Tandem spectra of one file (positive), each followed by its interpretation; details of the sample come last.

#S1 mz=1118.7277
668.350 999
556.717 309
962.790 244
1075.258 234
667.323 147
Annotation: Best ion formula, uncertain: C60H96N9O11+. Another ion of the same compound would help confirm this. (p = 0.66). RT = 37.6 min Energy setting: 35.

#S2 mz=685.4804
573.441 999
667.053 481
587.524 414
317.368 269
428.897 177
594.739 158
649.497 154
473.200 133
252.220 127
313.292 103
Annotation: Best ion formula, uncertain: C38H70O8P+. This scan alone may not settle the call. Some main peaks are unassigned, so the spectrum may be mixed. RT = 37.7 min Energy setting: 35.

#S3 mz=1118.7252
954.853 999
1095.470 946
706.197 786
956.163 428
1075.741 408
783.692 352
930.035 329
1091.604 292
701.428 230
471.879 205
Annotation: Best ion formula, uncertain: C60H96N9O11+. Another ion of the same compound would help confirm this. Some main peaks are unassigned, so the spectrum may be mixed. RT = 37.7 min Energy setting: 35.

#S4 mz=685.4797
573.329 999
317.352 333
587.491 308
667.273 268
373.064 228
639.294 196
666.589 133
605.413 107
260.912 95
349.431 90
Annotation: Best ion formula, uncertain: C38H70O8P+. This scan alone may not settle the call. Some main peaks are unassigned, so the spectrum may be mixed. RT = 37.7 min Energy setting: 35.

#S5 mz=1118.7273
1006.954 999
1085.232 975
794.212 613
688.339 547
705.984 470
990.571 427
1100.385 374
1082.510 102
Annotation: Best ion formula, uncertain: C60H96N9O11+. Another ion of the same compound would help confirm this. Some main peaks are unassigned, so the spectrum may be mixed. RT = 37.7 min Energy setting: 35.

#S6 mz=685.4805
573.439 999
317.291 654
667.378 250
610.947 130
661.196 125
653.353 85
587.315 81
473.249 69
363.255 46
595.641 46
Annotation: Best ion formula, uncertain: C38H70O8P+. This scan alone may not settle the call. Some main peaks are unassigned, so the spectrum may be mixed. RT = 37.7 min Energy setting: 35.

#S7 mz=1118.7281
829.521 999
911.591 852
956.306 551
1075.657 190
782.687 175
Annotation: Best ion formula, uncertain: C60H96N9O11+. Another ion of the same compound would help confirm this. (p = 0.71). RT = 37.7 min Energy setting: 35.

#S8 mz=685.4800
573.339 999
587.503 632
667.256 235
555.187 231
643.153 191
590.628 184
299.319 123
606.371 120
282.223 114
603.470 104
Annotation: Best ion formula, uncertain: C38H70O8P+. This scan alone may not settle the call. Some main peaks are unassigned, so the spectrum may be mixed. RT = 37.8 min Energy setting: 35.

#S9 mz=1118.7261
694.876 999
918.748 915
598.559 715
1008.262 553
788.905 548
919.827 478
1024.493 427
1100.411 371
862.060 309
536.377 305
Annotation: Best ion formula, uncertain: C60H96N9O11+. Another ion of the same compound would help confirm this. Some main peaks are unassigned, so the spectrum may be mixed. RT = 37.8 min Energy setting: 35.

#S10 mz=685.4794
573.613 999
587.501 992 C38H67O4+ loss of H3PO4
317.240 699
667.155 436
325.139 361 C13H26O7P+
375.315 319
261.072 296
290.304 292
657.167 176
429.446 170 C31H57+
Annotation: Best ion formula, uncertain: C38H70O8P+. Likely class: Glycerophospholipids. (p = 0.74). RT = 37.8 min Energy setting: 35.

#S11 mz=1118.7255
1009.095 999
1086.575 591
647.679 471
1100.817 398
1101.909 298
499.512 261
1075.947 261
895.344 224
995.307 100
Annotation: Best ion formula, uncertain: C60H96N9O11+. Another ion of the same compound would help confirm this. Some main peaks are unassigned, so the spectrum may be mixed. RT = 37.8 min Energy setting: 35.

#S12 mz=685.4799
573.403 999 C35H58O4P+
587.481 618 C34H68O5P+ loss of C4H2O3
667.247 229
335.115 173
429.858 122
591.344 111
653.323 109
401.108 105
513.510 104
651.193 86
Annotation: Tentatively the lipid PA 35:3 (C38H69O8P, [M+H]+). This scan alone may not settle the call. (p = 0.69). RT = 37.8 min Energy setting: 35.

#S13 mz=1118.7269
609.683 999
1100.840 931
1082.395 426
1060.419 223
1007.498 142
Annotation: Best ion formula, uncertain: C60H96N9O11+. Another ion of the same compound would help confirm this. Some main peaks are unassigned, so the spectrum may be mixed. RT = 37.9 min Energy setting: 35.

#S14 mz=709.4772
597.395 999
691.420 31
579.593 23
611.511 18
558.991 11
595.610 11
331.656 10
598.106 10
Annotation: Tentatively the lipid PA 37:6 (C40H67O8P, [M+H]+). What was isolated is the M+2 isotope of that ion. (p = 0.57). RT = 37.9 min Energy setting: 35.

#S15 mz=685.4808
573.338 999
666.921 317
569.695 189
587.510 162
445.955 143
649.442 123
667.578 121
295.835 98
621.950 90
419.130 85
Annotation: Best ion formula, uncertain: C38H70O8P+. This scan alone may not settle the call. Some main peaks are unassigned, so the spectrum may be mixed. RT = 37.9 min Energy setting: 35.

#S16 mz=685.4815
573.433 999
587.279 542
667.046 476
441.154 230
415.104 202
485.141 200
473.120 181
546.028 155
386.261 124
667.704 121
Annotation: Best ion formula, uncertain: C38H70O8P+. This scan alone may not settle the call. Some main peaks are unassigned, so the spectrum may be mixed. RT = 37.9 min Energy setting: 35.

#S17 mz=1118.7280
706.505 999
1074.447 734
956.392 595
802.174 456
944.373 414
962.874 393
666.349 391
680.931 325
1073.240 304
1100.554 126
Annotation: Best ion formula, uncertain: C60H96N9O11+. Another ion of the same compound would help confirm this. Some main peaks are unassigned, so the spectrum may be mixed. RT = 37.9 min Energy setting: 35.

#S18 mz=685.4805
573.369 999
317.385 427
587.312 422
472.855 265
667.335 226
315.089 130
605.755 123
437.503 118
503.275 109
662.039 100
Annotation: Best ion formula, uncertain: C38H70O8P+. This scan alone may not settle the call. Some main peaks are unassigned, so the spectrum may be mixed. RT = 37.9 min Energy setting: 35.

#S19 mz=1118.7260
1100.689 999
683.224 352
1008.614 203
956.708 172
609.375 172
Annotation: Best ion formula, uncertain: C60H96N9O11+. Another ion of the same compound would help confirm this. (p = 0.75). RT = 38.0 min Energy setting: 35.

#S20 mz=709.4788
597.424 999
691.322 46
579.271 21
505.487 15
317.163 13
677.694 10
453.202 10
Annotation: Tentatively the lipid PA 37:6 (C40H67O8P, [M+H]+). What was isolated is the M+2 isotope of that ion. (p = 0.55). RT = 38.0 min Energy setting: 35.

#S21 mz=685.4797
573.391 999 C31H58O7P+
587.367 332 C31H56O8P+ loss of C7H14
317.260 252
667.439 247
668.308 121
429.941 84
327.269 61 C23H35O+
341.194 54
306.994 52
623.969 50
Annotation: Tentatively the lipid PA 35:3 (C38H69O8P, [M+H]+). This scan alone may not settle the call. (p = 0.69). RT = 38.0 min Energy setting: 35.

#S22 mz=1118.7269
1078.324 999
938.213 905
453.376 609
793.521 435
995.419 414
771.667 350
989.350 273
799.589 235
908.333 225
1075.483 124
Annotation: Best ion formula, uncertain: C60H96N9O11+. Another ion of the same compound would help confirm this. Some main peaks are unassigned, so the spectrum may be mixed. RT = 38.0 min Energy setting: 35.

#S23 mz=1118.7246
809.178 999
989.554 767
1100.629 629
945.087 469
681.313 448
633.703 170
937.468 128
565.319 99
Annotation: Best ion formula, uncertain: C60H96N9O11+. Another ion of the same compound would help confirm this. Some main peaks are unassigned, so the spectrum may be mixed. RT = 38.0 min Energy setting: 35.

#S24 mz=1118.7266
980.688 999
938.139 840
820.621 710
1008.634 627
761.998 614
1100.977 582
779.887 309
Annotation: Best ion formula, uncertain: C60H96N9O11+. Another ion of the same compound would help confirm this. Some main peaks are unassigned, so the spectrum may be mixed. RT = 38.1 min Energy setting: 35.

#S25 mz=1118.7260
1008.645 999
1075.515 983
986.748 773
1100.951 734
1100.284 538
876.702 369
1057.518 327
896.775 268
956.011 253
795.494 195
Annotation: Best ion formula, uncertain: C60H96N9O11+. Another ion of the same compound would help confirm this. Some main peaks are unassigned, so the spectrum may be mixed. RT = 38.1 min Energy setting: 35.

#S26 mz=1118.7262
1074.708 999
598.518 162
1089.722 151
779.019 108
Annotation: Best ion formula, uncertain: C60H96N9O11+. Another ion of the same compound would help confirm this. (p = 0.82). RT = 38.2 min Energy setting: 35.

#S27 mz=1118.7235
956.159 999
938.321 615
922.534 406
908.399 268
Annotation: Best ion formula, uncertain: C60H96N9O11+. Another ion of the same compound would help confirm this. Some main peaks are unassigned, so the spectrum may be mixed. RT = 38.2 min Energy setting: 35.

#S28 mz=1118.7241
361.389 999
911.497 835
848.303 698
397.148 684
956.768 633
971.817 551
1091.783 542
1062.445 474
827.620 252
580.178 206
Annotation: Best ion formula, uncertain: C60H96N9O11+. Another ion of the same compound would help confirm this. Some main peaks are unassigned, so the spectrum may be mixed. RT = 38.2 min Energy setting: 35.

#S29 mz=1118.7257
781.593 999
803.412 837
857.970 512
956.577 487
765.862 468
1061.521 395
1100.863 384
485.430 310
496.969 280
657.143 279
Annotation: Best ion formula, uncertain: C60H96N9O11+. Another ion of the same compound would help confirm this. (p = 0.68). RT = 38.3 min Energy setting: 35.

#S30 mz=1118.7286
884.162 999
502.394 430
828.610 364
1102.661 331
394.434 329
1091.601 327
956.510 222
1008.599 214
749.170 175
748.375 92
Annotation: Best ion formula, uncertain: C60H96N9O11+. Another ion of the same compound would help confirm this. Some main peaks are unassigned, so the spectrum may be mixed. RT = 38.3 min Energy setting: 35.

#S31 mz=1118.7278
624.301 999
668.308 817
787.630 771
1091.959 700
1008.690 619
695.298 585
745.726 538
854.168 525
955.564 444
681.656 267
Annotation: Best ion formula, uncertain: C60H96N9O11+. Another ion of the same compound would help confirm this. (p = 0.77). RT = 38.3 min Energy setting: 35.

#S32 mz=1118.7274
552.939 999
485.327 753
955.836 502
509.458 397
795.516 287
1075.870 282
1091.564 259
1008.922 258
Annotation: Best ion formula, uncertain: C60H96N9O11+. Another ion of the same compound would help confirm this. Some main peaks are unassigned, so the spectrum may be mixed. RT = 38.4 min Energy setting: 35.

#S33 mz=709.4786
597.486 999 C39H65O4+
691.467 27
453.176 21
579.505 14
467.321 11
397.164 11
611.401 11
675.855 10
Annotation: Tentatively CCC=CCC=CCC=CCCCCCCCC(=O)OC(COC(=O)CCCCCCCC=CCC=CCCCCC)COP(=O)(O)OC or a related isomer (C40H69O8P, [M+H]+). This scan alone may not settle the call. (p = 0.69). RT = 38.4 min Energy setting: 35.
Candidates for C40H69O8P [M+H]+, with the chance of each: CCC=CCC=CCC=CCCCCCCCCCC(=O)OC(COC(=O)CCCCCCCC=CCC=CCCC)COP(=O)(O)OC, p=11%; CCC=CCC=CCC=CCC=CCCCCCCCCC(=O)OC(COC(=O)CCCCCCCC=CCCCC)COP(=O)(O)OC, p=7%; CCC=CCC=CCC=CCCCCCCCC(=O)OC(COC(=O)CCCCCCCC=CCC=CCCCCC)COP(=O)(O)OC, p=7%; CCC=CCC=CCC=CCC=CCCCCCCC(=O)OC(COC(=O)CCCCCCCC=CCCCCCC)COP(=O)(O)OC, p=6%; CCC=CCC=CCC=CCCCCCC(=O)OC(COC(=O)CCCCCCCCCC=CCC=CCCCCC)COP(=O)(O)OC, p=5%; something else, p=64%

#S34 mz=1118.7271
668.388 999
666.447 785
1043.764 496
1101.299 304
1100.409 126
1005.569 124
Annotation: Tentatively Aureobasidin A, CCC(C)C1NC(=O)C2CCCN2C(=O)C(Cc2ccccc2)N(C)C(=O)C(Cc2ccccc2)NC(=O)C(C(C)C)N(C)C(=O)C(C(C)CC)OC(=O)C(C(C)(C)O)N(C)C(=O)C(CC(C)C)NC(=O)C(C(C)C)N(C)C1=O or a related isomer (C60H92N8O11, [M+NH4]+). Another ion of the same compound would help confirm this. (p = 0.50). RT = 38.4 min Energy setting: 35.

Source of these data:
Source given for the study: Brassica oleracea var. capitata
Acquired on: LTQ-FT (Thermo Fisher Scientific)
Run details: organism: Brassica oleracea var. capitata; cultivar: Satsukiou; tissue: leaf
Title: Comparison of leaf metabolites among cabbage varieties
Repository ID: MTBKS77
